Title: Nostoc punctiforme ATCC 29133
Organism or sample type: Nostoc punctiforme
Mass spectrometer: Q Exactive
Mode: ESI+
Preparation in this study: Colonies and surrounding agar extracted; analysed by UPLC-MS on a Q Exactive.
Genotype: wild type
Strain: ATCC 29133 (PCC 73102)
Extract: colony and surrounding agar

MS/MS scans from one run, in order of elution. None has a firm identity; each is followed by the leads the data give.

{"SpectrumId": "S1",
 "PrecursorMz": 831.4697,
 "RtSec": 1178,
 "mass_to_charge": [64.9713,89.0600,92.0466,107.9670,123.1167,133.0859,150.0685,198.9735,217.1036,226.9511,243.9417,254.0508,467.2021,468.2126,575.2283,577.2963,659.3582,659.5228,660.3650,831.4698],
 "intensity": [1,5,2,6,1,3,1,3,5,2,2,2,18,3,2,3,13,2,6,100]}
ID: By mass alone: 123.1167 C9H15+, 89.0600 C4H9O2+. Possible markers: 89.0600 (polyethylene glycol unit).

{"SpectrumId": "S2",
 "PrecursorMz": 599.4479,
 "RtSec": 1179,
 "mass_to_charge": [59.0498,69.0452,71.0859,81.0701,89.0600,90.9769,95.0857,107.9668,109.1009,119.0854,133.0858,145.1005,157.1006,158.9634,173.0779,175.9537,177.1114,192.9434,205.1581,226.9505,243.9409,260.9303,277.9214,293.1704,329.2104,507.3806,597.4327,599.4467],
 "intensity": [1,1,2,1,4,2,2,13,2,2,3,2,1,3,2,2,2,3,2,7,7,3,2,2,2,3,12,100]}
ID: By mass alone: 119.0854 C9H11+, 109.1009 C8H13+, 95.0857 C7H11+, 89.0600 C4H9O2+, 81.0701 C6H9+, 71.0859 C5H11+, 69.0452 C3H5N2+, 59.0498 C3H7O+. Possible markers: 89.0600 (polyethylene glycol unit).

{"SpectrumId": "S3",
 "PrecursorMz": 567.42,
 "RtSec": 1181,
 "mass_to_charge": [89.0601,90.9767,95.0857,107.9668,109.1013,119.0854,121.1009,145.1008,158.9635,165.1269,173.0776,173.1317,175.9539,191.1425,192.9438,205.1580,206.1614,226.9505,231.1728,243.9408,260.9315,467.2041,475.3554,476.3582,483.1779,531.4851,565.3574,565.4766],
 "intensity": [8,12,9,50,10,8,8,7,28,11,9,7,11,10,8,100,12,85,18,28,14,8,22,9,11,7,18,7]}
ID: By mass alone: 121.1009 C9H13+, 119.0854 C9H11+, 109.1013 C8H13+, 95.0857 C7H11+, 89.0601 C4H9O2+.

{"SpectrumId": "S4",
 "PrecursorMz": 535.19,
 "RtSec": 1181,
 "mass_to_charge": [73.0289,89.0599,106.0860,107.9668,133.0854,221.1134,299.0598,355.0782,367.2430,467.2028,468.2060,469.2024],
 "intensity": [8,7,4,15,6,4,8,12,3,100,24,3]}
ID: By mass alone: 89.0599 C4H9O2+, 73.0289 C3H5O2+.

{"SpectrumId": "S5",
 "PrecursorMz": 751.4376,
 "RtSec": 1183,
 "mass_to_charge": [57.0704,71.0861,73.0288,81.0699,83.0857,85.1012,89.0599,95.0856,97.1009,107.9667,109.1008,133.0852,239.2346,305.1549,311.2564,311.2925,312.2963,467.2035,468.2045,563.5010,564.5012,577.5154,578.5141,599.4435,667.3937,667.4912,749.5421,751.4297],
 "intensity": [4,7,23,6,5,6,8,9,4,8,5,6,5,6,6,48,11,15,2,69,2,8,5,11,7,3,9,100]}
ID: By mass alone: 109.1008 C8H13+, 97.1009 C7H13+, 95.0856 C7H11+, 89.0599 C4H9O2+, 85.1012 C6H13+, 83.0857 C6H11+, 81.0699 C6H9+, 73.0288 C3H5O2+, 71.0861 C5H11+, 57.0704 C4H9+.

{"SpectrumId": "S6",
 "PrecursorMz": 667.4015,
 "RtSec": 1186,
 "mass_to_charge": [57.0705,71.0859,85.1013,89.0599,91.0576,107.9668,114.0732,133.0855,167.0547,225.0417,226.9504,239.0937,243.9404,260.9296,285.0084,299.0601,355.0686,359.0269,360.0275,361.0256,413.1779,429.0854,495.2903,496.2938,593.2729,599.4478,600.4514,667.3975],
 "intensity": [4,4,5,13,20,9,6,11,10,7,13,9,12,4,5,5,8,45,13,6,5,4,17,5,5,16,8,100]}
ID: By mass alone: 89.0599 C4H9O2+, 85.1013 C6H13+, 71.0859 C5H11+, 57.0705 C4H9+. Possible markers: 89.0599 (polyethylene glycol unit).

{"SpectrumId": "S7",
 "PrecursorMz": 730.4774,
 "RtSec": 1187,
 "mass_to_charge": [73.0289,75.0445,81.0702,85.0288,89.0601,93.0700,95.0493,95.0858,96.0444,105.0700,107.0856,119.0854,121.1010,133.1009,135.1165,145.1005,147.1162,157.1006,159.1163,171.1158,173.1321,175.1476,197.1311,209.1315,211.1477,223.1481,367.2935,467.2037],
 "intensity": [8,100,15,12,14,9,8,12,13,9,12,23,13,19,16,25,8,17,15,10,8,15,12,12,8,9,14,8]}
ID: By mass alone: 135.1165 C10H15+, 133.1009 C10H13+, 121.1010 C9H13+, 119.0854 C9H11+, 107.0856 C8H11+, 105.0700 C8H9+, 95.0858 C7H11+, 95.0493 C6H7O+, 93.0700 C7H9+, 89.0601 C4H9O2+, 85.0288 C4H5O2+, 81.0702 C6H9+, 75.0445 C3H7O2+, 73.0289 C3H5O2+.

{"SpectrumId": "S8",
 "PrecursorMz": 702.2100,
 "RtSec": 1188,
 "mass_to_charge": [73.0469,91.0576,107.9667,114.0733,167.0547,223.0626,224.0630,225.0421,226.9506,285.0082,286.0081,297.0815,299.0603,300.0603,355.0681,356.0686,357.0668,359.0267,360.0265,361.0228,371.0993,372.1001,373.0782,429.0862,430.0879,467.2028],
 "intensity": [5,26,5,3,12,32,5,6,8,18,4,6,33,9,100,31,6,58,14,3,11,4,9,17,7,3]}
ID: Reads as siloxane background ion. Estimated probability 0.95.
